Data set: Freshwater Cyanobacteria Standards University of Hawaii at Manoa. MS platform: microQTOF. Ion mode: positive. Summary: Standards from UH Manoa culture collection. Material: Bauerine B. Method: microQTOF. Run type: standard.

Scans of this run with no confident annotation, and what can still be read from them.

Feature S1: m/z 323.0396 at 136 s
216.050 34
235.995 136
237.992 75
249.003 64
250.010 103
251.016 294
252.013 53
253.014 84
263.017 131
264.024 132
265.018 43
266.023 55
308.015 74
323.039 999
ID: Precursor loses C2H4O2 to 263.017. No confident formula. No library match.

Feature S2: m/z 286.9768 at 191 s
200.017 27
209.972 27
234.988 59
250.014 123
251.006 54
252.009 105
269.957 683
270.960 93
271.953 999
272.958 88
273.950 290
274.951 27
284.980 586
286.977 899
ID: Likely inorganic or metal-containing ion. Estimated probability 0.80.

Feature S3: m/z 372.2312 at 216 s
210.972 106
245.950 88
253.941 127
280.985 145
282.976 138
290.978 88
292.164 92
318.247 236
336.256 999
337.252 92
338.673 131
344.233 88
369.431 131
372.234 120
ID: Best ion formula, uncertain: C20H35ClNO3+.

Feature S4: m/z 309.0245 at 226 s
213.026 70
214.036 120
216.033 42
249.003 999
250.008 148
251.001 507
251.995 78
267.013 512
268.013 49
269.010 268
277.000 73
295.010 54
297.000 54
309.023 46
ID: Precursor loses C2H2O to 267.013, C2H4O2 to 249.003. No confident formula. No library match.

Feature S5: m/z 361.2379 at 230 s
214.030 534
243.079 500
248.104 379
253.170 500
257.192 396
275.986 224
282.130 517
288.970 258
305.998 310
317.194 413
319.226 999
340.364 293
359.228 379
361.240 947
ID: Best ion formula, uncertain: C22H33O4+. Some main peaks are unassigned, so the spectrum may be mixed.

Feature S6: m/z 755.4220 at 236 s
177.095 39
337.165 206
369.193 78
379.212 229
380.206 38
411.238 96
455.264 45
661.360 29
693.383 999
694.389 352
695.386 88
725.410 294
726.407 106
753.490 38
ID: Precursor loses CH2O to 725.410. No confident formula. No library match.

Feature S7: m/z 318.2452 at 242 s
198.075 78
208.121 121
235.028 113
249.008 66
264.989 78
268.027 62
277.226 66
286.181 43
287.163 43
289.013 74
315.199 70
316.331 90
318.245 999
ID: Best ion formula, uncertain: C20H32NO2+. This scan alone may not settle the call.

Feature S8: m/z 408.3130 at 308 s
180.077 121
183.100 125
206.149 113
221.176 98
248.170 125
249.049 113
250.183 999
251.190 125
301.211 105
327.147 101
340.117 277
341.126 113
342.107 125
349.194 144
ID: Best ion formula, uncertain: C24H42NO4+. This scan alone may not settle the call. Some main peaks are unassigned, so the spectrum may be mixed.
